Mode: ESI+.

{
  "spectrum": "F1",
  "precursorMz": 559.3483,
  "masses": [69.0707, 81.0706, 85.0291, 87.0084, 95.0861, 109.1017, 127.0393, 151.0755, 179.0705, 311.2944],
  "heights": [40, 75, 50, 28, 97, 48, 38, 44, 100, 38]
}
Small ions: 151.0755 C9H11O2+, 127.0393 C6H7O3+, 109.1017 C8H13+. Formula: undetermined. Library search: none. Collision energy 27.5.

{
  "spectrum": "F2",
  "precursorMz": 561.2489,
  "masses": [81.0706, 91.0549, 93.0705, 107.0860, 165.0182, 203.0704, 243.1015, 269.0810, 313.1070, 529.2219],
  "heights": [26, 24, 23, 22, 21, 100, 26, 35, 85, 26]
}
Small ions: 165.0182 C8H5O4+, 107.0860 C8H11+, 93.0705 C7H9+. Ranked ion formulas (unconfirmed): C33H37O8+ (score 0.75, explains 82%); C30H39N2NaO5P+ (score 0.15, explains 91%). If right, neutral C33H36O8, [M+H]+. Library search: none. Collision energy 27.5.

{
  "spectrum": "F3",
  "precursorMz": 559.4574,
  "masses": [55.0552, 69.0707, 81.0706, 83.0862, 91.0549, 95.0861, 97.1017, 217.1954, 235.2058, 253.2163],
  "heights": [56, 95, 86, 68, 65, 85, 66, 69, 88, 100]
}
Small ions: 97.1017 C7H13+, 95.0861 C7H11+. Formula: undetermined. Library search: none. Collision energy 27.5.

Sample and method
Species named by the depositors: Amorpha fruticosa
Mass spectrometer: Q Exactive
Study: Reference metabolome of Amorpha fruticosa, several tissues, redundant spectra removed
